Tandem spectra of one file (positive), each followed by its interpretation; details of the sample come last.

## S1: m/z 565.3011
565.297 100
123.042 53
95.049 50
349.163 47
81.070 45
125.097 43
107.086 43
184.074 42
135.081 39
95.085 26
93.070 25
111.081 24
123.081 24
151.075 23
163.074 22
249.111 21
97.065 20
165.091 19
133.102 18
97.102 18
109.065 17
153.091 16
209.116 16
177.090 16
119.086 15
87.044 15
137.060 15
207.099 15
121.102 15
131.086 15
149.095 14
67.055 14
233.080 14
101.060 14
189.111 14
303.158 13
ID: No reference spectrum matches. No confident formula. Low-mass fragments fit 135.081 C9H11O+, 133.102 C10H13+, 131.086 C10H11+, 123.081 C8H11O+, 119.086 C9H11+, 111.081 C7H11O+, 109.065 C7H9O+, 107.086 C8H11+, 101.060 C5H9O2+, 97.102 C7H13+, 97.065 C6H9O+, 95.085 C7H11+, 95.049 C6H7O+, 93.070 C7H9+, 87.044 C4H7O2+, 81.070 C6H9+, 67.055 C5H7+. Eluted at 279 s.

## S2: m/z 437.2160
437.215 100 C21H34NaO8+ (precursor)
317.137 28 C16H22NaO5+
81.070 26 C6H9+
107.086 26 C8H11+
125.096 25
175.112 21 C12H15O+
123.042 20 C5H8NaO2+
123.081 18 C8H11O+
133.101 18 C10H13+
377.159 17 C18H26NaO7+
109.101 17 C8H13+
95.085 16 C7H11+
97.101 16 C7H13+
119.086 15 C9H11+
149.096 15 C10H13O+
99.044 15 C5H7O2+
95.049 15 C6H7O+
135.081 14 C9H11O+
121.102 14
209.079 14 C9H14NaO4+
211.095 14 C9H16NaO4+
137.096 13 C9H13O+
131.086 13 C10H11+
97.065 9 C6H9O+
147.117 9 C11H15+
153.091 8 C9H13O2+
235.133 8 C14H19O3+
91.054 8 C7H7+
145.102 8 C11H13+
83.049 8 C5H7O+
71.086 8 C5H11+
55.055 8 C4H7+
93.070 7 C7H9+
105.070 7 C8H9+
80.023 7
67.055 7 C5H7+
ID: Best ion formula, uncertain: C21H34NaO8+. This ion alone may not settle the call. Estimated probability 0.52. Eluted at 280 s.

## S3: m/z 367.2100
367.210 100 C20H31O6+ (precursor)
180.990 11
99.044 11 C5H7O2+
205.122 11 C13H17O2+
81.070 10 C6H9+
125.096 9
223.133 9 C13H19O3+
132.011 8
95.086 8 C7H11+
93.070 8 C7H9+
349.201 8 C20H29O5+
229.075 7
107.085 7 C8H11+
123.080 7 C8H11O+
109.065 6 C7H9O+
149.096 6 C10H13O+
133.029 6 C8H5O2+
67.055 6 C5H7+
139.112 6 C9H15O+
95.049 6 C6H7O+
121.101 5
152.995 5
123.042 5
119.086 5 C9H11+
109.101 5 C8H13+
195.101 5 C11H15O3+
131.086 4 C10H11+
187.112 4 C13H15O+
308.168 4
133.101 4 C10H13+
151.074 4
83.086 4 C6H11+
163.112 4 C11H15O+
162.980 4
135.080 4 C9H11O+
79.055 4 C6H7+
ID: Best ion formula, uncertain: C20H31O6+. This scan alone may not settle the call. Estimated probability 0.79. Eluted at 281 s.

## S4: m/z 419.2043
419.202 100 C21H32NaO7+ (precursor)
107.086 14 C8H11+
81.070 13 C6H9+
95.086 12 C7H11+
263.089 11 C12H16NaO5+
125.096 10
123.080 10 C8H11O+
167.071 9 C9H11O3+
297.166 9
109.101 9 C8H13+
109.065 8 C7H9O+
93.070 8 C7H9+
361.237 8
121.065 5 C8H9O+
97.065 5 C6H9O+
85.065 4 C5H9O+
125.060 4 C7H9O2+
55.055 4 C4H7+
99.044 4 C5H7O2+
121.101 4
119.086 4 C9H11+
163.112 4 C11H15O+
133.102 4 C10H13+
303.159 4 C18H23O4+
145.102 4 C11H13+
79.055 4 C6H7+
69.070 4 C5H9+
135.117 4 C10H15+
135.080 4 C9H11O+
83.086 4 C6H11+
139.076 3 C8H11O2+
189.128 3 C13H17O+
161.097 3 C11H13O+
107.049 3 C7H7O+
149.096 3 C10H13O+
147.080 3 C10H11O+
ID: Best ion formula, uncertain: C21H32NaO7+. Estimated probability 0.64. Eluted at 283 s.
Structure candidates for C21H32O7 [M+Na]+, most likely first: 0.26 21-hydroxyrustmicin, C=C1C=C(CO)C(CC)OC(=O)C(C)C(=O)C(O)(CO)CC(OC)=CC(C)C1 | 0.07 COC1CC2CC(C)C(=O)C=CC=CCC(C)OC(=O)CC(O)C(OC)C2O1 | 0.67 none of these

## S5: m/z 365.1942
365.194 100 C18H30NaO6+ (precursor)
303.193 13 C17H28NaO3+
347.183 12 C18H28NaO5+
93.070 7 C7H9+
99.080 5 C6H11O+
193.122 5 C12H17O2+
81.070 5 C6H9+
125.096 4
95.049 4 C6H7O+
107.086 4 C8H11+
123.081 4 C8H11O+
95.086 4 C7H11+
195.102 4 C11H15O3+
99.044 4 C5H7O2+
149.096 4 C10H13O+
109.065 4 C7H9O+
109.101 4 C8H13+
71.086 4 C5H11+
167.070 4 C9H11O3+
163.076 4 C10H11O2+
153.091 4 C9H13O2+
105.034 4 C7H5O+
97.065 4 C6H9O+
67.055 4 C5H7+
121.101 3
329.212 3
119.086 3 C9H11+
177.090 3 C11H13O2+
221.117 3 C13H17O3+
135.080 3 C9H11O+
69.034 3 C4H5O+
127.112 3 C8H15O+
137.096 3 C9H13O+
105.070 3 C8H9+
165.091 3 C10H13O2+
141.091 3 C8H13O2+
ID: Best ion formula, uncertain: C18H30NaO6+. This scan alone may not settle the call. Estimated probability 0.57. Eluted at 283 s.

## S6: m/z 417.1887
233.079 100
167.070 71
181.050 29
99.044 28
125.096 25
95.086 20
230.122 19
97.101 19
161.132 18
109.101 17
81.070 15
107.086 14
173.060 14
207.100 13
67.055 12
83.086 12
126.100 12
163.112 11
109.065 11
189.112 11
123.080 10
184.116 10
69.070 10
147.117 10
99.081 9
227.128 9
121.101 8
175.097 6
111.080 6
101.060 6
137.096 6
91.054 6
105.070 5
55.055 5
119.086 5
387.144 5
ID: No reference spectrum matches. Ranked ion formulas (unconfirmed): C21H30NaO7+ 0.21. Low-mass fragments fit 163.112 C11H15O+, 161.132 C12H17+, 147.117 C11H15+, 137.096 C9H13O+, 123.080 C8H11O+, 119.086 C9H11+, 111.080 C7H11O+, 109.101 C8H13+, 109.065 C7H9O+, 107.086 C8H11+, 105.070 C8H9+, 101.060 C5H9O2+, 99.081 C6H11O+, 99.044 C5H7O2+, 97.101 C7H13+, 95.086 C7H11+, 91.054 C7H7+, 83.086 C6H11+, 81.070 C6H9+, 69.070 C5H9+, 67.055 C5H7+, 55.055 C4H7+. Eluted at 285 s.

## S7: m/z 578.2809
201.127 100 C14H17O+
143.086 95 C11H11+
95.049 78 C6H7O+
159.117 32 C12H15+
131.086 24 C10H11+
117.070 23 C9H9+
81.070 23 C6H9+
183.117 22 C14H15+
261.149 19 C16H21O3+
83.049 19 C5H7O+
125.096 15
157.101 14 C12H13+
79.054 14 C6H7+
155.085 13 C12H11+
91.054 13 C7H7+
147.081 13 C10H11O+
93.070 12 C7H9+
321.170 11 C18H25O5+
119.086 10 C9H11+
97.065 10 C6H9O+
105.070 10 C8H9+
121.065 10 C8H9O+
107.086 9 C8H11+
145.101 8 C11H13+
109.065 8 C7H9O+
97.101 8 C7H13+
129.070 8 C10H9+
99.044 7 C5H7O2+
55.055 7 C4H7+
71.050 7 C4H7O+
95.086 4 C7H11+
81.034 4 C5H5O+
173.096 4 C12H13O+
123.081 4 C8H11O+
67.055 4 C5H7+
128.062 4
ID: C26H44NO13+; most likely C26H40O13 as [M+NH4]+. No structure assigned. Estimated probability 0.87. Eluted at 286 s.

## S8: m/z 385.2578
385.261 100 C21H37O6+ (precursor)
123.117 74 C9H15+
97.101 58 C7H13+
81.070 57 C6H9+
125.096 54
95.086 53 C7H11+
187.133 46 C10H19O3+
83.086 44 C6H11+
55.055 38 C4H7+
133.101 37 C10H13+
67.055 35 C5H7+
123.081 32 C8H11O+
107.086 28 C8H11+
79.054 27 C6H7+
109.101 24 C8H13+
111.081 19 C7H11O+
93.070 18 C7H9+
105.070 14 C8H9+
69.070 13 C5H9+
121.101 13
97.065 13 C6H9O+
189.112 11 C9H17O4+
99.081 9 C6H11O+
141.091 9 C8H13O2+
151.112 9 C10H15O+
143.107 9 C8H15O2+
95.049 9 C6H7O+
245.048 8
135.117 8 C10H15+
119.086 8 C9H11+
161.097 5 C11H13O+
71.050 5 C4H7O+
199.133 5 C11H19O3+
83.049 5 C5H7O+
333.279 5
155.107 5 C9H15O2+
ID: Best ion formula, uncertain: C21H37O6+. Estimated probability 0.81. Eluted at 287 s.

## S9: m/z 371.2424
371.243 100 C20H35O6+ (precursor)
109.101 29 C8H13+
95.086 27 C7H11+
81.070 23 C6H9+
67.055 20 C5H7+
125.096 19
352.249 18
334.238 18
97.101 15 C7H13+
83.086 14 C6H11+
69.070 13 C5H9+
107.086 13 C8H11+
93.070 11 C7H9+
154.123 11
55.055 11 C4H7+
79.054 11 C6H7+
329.194 11
353.250 10
137.096 9 C9H13O+
119.086 9 C9H11+
121.101 9
177.054 8 C10H9O3+
89.060 8 C4H9O2+
97.065 8 C6H9O+
335.240 8
85.065 7 C5H9O+
189.091 7 C12H13O2+
173.118 6 C9H17O3+
123.080 6 C8H11O+
111.081 4 C7H11O+
125.060 4 C7H9O2+
137.060 4 C8H9O2+
149.096 4 C10H13O+
105.070 4 C8H9+
143.070 4 C7H11O3+
189.112 4 C9H17O4+
ID: Best ion formula, uncertain: C20H35O6+. This scan alone may not settle the call. Estimated probability 0.80. Eluted at 288 s.

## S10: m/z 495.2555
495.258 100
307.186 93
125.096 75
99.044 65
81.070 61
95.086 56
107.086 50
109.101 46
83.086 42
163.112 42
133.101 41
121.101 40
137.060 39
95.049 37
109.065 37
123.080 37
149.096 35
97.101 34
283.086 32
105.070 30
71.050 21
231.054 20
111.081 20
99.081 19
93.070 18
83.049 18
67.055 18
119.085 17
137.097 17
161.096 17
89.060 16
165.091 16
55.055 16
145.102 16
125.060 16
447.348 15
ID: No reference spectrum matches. Ranked ion formulas (unconfirmed): C21H39N2O11+ 0.25. Low-mass fragments fit 163.112 C11H15O+, 149.096 C10H13O+, 145.102 C11H13+, 137.097 C9H13O+, 133.101 C10H13+, 125.060 C7H9O2+, 123.080 C8H11O+, 119.085 C9H11+, 111.081 C7H11O+, 109.101 C8H13+, 109.065 C7H9O+, 107.086 C8H11+, 105.070 C8H9+, 99.081 C6H11O+, 99.044 C5H7O2+, 97.101 C7H13+, 95.086 C7H11+, 95.049 C6H7O+, 93.070 C7H9+, 89.060 C4H9O2+, 83.086 C6H11+, 83.049 C5H7O+, 81.070 C6H9+, 71.050 C4H7O+, 67.055 C5H7+, 55.055 C4H7+. Possible markers: 89.060 (polyethylene glycol unit). Eluted at 289 s.

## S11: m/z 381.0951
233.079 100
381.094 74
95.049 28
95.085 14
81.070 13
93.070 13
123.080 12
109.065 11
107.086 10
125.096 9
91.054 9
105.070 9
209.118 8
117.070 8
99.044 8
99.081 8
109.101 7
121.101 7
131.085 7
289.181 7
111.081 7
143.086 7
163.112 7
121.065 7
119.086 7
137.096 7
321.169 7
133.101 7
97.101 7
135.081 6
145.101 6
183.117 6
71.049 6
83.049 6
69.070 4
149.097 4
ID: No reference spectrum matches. Ranked ion formulas (unconfirmed): C14H22O10P+ 0.16. Low-mass fragments fit 163.112 C11H15O+, 145.101 C11H13+, 143.086 C11H11+, 137.096 C9H13O+, 135.081 C9H11O+, 133.101 C10H13+, 131.085 C10H11+, 123.080 C8H11O+, 121.065 C8H9O+, 119.086 C9H11+, 117.070 C9H9+, 111.081 C7H11O+, 109.101 C8H13+, 109.065 C7H9O+, 107.086 C8H11+, 105.070 C8H9+, 99.081 C6H11O+, 99.044 C5H7O2+, 97.101 C7H13+, 95.085 C7H11+, 95.049 C6H7O+, 93.070 C7H9+, 91.054 C7H7+, 83.049 C5H7O+, 81.070 C6H9+, 71.049 C4H7O+. Eluted at 289 s.

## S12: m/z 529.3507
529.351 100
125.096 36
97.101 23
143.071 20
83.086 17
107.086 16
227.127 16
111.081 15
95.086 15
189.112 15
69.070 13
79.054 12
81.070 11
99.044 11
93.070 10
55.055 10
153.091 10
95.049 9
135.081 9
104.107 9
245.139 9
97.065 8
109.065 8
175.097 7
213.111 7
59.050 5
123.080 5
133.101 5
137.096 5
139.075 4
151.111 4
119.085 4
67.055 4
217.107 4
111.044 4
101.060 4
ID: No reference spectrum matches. No confident formula. Low-mass fragments fit 143.071 C7H11O3+, 137.096 C9H13O+, 135.081 C9H11O+, 133.101 C10H13+, 119.085 C9H11+, 111.081 C7H11O+, 111.044 C6H7O2+, 109.065 C7H9O+, 107.086 C8H11+, 104.107 C5H14NO+, 101.060 C5H9O2+, 99.044 C5H7O2+, 97.101 C7H13+, 97.065 C6H9O+, 95.086 C7H11+, 95.049 C6H7O+, 93.070 C7H9+, 83.086 C6H11+, 81.070 C6H9+, 79.054 C6H7+, 69.070 C5H9+, 67.055 C5H7+, 59.050 C3H7O+, 55.055 C4H7+. Possible markers: 104.107 (choline). Eluted at 289 s.

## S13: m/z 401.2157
83.086 100 C6H11+
125.096 85
97.101 66 C7H13+
111.081 49 C7H11O+
175.097 42 C8H15O4+
189.112 38 C9H17O4+
55.055 29 C4H7+
227.128 21 C12H19O4+
107.086 20 C8H11+
67.055 18 C5H7+
81.070 18 C6H9+
93.070 17 C7H9+
69.070 17 C5H9+
95.086 15 C7H11+
213.112 15 C11H17O4+
157.086 15 C8H13O3+
79.054 12 C6H7+
109.101 12 C8H13+
139.076 10 C8H11O2+
171.102 10 C9H15O3+
129.091 9 C7H13O2+
135.081 9 C9H11O+
230.139 8
153.091 8 C9H13O2+
69.034 7 C4H5O+
97.065 7 C6H9O+
121.065 7 C8H9O+
167.070 7 C9H11O3+
123.080 7 C8H11O+
83.049 6 C5H7O+
126.100 6
149.096 6 C10H13O+
119.086 6 C9H11+
95.049 6 C6H7O+
84.089 6
121.101 4
ID: Best ion formula, uncertain: C20H33O8+. Estimated probability 0.70. Eluted at 290 s.

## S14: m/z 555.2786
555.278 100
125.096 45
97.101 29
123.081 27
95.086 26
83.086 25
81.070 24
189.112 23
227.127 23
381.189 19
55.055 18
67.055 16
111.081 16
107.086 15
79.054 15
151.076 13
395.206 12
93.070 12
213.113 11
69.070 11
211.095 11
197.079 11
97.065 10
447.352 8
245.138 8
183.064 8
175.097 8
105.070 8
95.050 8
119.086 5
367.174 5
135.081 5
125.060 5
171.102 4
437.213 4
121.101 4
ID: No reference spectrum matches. Ranked ion formulas (unconfirmed): C26H44NaO11+ 0.12. Low-mass fragments fit 171.102 C9H15O3+, 135.081 C9H11O+, 125.060 C7H9O2+, 123.081 C8H11O+, 119.086 C9H11+, 111.081 C7H11O+, 107.086 C8H11+, 105.070 C8H9+, 97.101 C7H13+, 97.065 C6H9O+, 95.086 C7H11+, 95.050 C6H7O+, 93.070 C7H9+, 83.086 C6H11+, 81.070 C6H9+, 79.054 C6H7+, 69.070 C5H9+, 67.055 C5H7+, 55.055 C4H7+. Eluted at 291 s.

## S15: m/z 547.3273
422.245 100 C25H32N3O3+
255.149 86 C16H19N2O+
104.107 15 C5H14NO+
423.248 14
184.074 13
83.086 11 C6H11+
89.060 10
99.044 9 C5H7O2+
81.070 8 C6H9+
125.097 8
95.086 8 C7H11+
107.086 8 C8H11+
271.145 7 C16H19N2O2+
256.152 6
227.128 4 C12H19O4+
69.034 4 C4H5O+
109.065 4 C7H9O+
111.081 4
93.070 4
123.081 4
79.054 3
69.070 3
83.049 3
153.091 3
71.050 3
149.059 3
135.081 3
55.055 3
362.221 3
137.096 3
109.101 3
97.101 3
163.112 2
131.085 2
145.101 2
97.065 2
ID: C32H43N4O4+; most likely C32H42N4O4 as [M+H]+. No structure assigned. This scan alone may not settle the call. Estimated probability 0.73. Eluted at 291 s.

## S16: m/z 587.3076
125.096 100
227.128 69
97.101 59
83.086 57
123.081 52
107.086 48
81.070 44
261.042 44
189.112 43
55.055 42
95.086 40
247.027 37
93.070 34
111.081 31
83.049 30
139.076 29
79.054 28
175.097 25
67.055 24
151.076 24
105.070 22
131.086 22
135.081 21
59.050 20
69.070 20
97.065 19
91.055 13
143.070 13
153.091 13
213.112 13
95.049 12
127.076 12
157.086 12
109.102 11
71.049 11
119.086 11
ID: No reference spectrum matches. Ranked ion formulas (unconfirmed): C30H43N4O8+ 0.10. Low-mass fragments fit 157.086 C8H13O3+, 151.076 C9H11O2+, 143.070 C7H11O3+, 139.076 C8H11O2+, 135.081 C9H11O+, 131.086 C10H11+, 127.076 C7H11O2+, 123.081 C8H11O+, 119.086 C9H11+, 111.081 C7H11O+, 109.102 C8H13+, 107.086 C8H11+, 105.070 C8H9+, 97.101 C7H13+, 97.065 C6H9O+, 95.086 C7H11+, 95.049 C6H7O+, 93.070 C7H9+, 91.055 C7H7+, 83.086 C6H11+, 83.049 C5H7O+, 81.070 C6H9+, 79.054 C6H7+, 71.049 C4H7O+, 69.070 C5H9+, 67.055 C5H7+, 59.050 C3H7O+, 55.055 C4H7+. Eluted at 292 s.

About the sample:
Sample origin: Homo sapiens
Acquired on: Q Exactive
Swab type: S3
Material: feces
Method: C18 RP-UHPLC Q Exactive positive
Extract: 90% ethanol
Title: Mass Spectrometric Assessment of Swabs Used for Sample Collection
